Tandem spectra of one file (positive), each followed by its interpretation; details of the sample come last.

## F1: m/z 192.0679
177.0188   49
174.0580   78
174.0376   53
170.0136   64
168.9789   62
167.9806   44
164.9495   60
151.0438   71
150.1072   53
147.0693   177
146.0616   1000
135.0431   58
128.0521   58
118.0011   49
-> Composition C7H14NO3S+; not identified further. A better scan would help confirm this. Observed at 2.2 min.

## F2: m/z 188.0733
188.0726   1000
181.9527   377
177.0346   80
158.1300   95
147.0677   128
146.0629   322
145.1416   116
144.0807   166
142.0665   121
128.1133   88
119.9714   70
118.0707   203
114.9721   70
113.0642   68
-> Tentative composition C8H14NO2S+. A better scan would help confirm this. Observed at 0.9 min.

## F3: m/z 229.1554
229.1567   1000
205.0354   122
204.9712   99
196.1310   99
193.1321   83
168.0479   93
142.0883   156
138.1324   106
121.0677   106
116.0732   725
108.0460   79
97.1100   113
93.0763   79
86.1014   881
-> Composition C11H21N2O3+; not identified further. A better scan would help confirm this. Much of the strong signal is not assigned to this ion. Observed at 0.8 min.

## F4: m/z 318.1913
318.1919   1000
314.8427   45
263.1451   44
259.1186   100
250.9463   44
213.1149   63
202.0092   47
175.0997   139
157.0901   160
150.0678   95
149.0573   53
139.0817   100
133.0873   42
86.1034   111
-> Composition C15H28NO6+; not identified further. A better scan would help confirm this. Observed at 2.1 min.

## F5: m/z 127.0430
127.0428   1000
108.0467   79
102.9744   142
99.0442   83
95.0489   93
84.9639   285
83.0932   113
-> Likely inorganic or metal-containing ion. A better scan would help confirm this. Observed at 1.0 min.

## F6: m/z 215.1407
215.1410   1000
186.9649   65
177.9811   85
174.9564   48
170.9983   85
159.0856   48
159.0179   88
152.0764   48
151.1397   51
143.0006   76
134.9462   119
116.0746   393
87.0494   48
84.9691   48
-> Composition C10H19N2O3+; not identified further. A better scan would help confirm this. Observed at 0.6 min.

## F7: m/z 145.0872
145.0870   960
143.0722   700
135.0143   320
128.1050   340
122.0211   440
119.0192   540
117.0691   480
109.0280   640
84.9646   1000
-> Tentative composition C7H13O3+. A better scan would help confirm this. Observed at 1.3 min.

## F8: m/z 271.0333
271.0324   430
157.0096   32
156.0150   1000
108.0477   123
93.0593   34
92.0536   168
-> sulfamethizole, Cc1nnc(NS(=O)(=O)c2ccc(N)cc2)s1; C9H10N4O2S2, [M+H]+. No standard was run. Observed at 2.2 min.

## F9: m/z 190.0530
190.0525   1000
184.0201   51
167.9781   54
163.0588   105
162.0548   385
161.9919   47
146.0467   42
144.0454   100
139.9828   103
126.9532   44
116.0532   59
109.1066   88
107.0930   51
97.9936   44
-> Composition C7H12NO3S+; not identified further. A better scan would help confirm this. Observed at 1.3 min.

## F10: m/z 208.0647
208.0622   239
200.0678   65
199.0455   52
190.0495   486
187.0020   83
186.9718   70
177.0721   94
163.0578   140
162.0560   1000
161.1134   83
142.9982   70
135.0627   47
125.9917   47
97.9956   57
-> Tentative composition C7H14NO4S+. A better scan would help confirm this. Observed at 1.5 min.

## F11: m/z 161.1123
145.0866   133
144.0838   1000 = C7H14NS+ loss of NH3
141.9596   45
137.0164   54
117.0748   122
113.9679   52
-> Ion C7H17N2S+, likely [M+H]+ of C7H16N2S; structure open. Observed at 1.3 min.

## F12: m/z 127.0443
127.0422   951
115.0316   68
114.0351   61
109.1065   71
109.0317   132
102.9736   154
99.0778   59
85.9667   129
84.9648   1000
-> Likely inorganic or metal-containing ion. Observed at 1.4 min.

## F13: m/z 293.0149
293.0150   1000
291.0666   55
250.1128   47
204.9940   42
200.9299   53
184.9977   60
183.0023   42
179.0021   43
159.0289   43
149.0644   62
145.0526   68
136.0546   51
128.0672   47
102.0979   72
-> Tentative composition C9H10N4NaO2S2+. A better scan would help confirm this. Observed at 2.2 min.

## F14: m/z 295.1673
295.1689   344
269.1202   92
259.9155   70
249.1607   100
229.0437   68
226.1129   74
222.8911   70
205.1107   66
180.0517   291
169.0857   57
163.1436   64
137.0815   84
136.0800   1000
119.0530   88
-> Composition C15H23N2O4+; not identified further. Much of the strong signal is not assigned to this ion. Observed at 1.9 min.

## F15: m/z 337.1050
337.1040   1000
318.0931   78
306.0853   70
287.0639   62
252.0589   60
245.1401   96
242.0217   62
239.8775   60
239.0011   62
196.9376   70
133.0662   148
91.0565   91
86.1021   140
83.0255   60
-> Composition C18H18NaO5+; not identified further. This ion alone may not settle the call. Observed at 0.6 min.

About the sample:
Sample origin: Homo sapiens
MS platform: impact
Sample metadata: time: day 18; extract: ethanol-water (9:1); method: C18 reverse phase, ESI positive, Maxis Impact HD; material: feces; clinical group: healthy
Data set: Malawi Legume Study
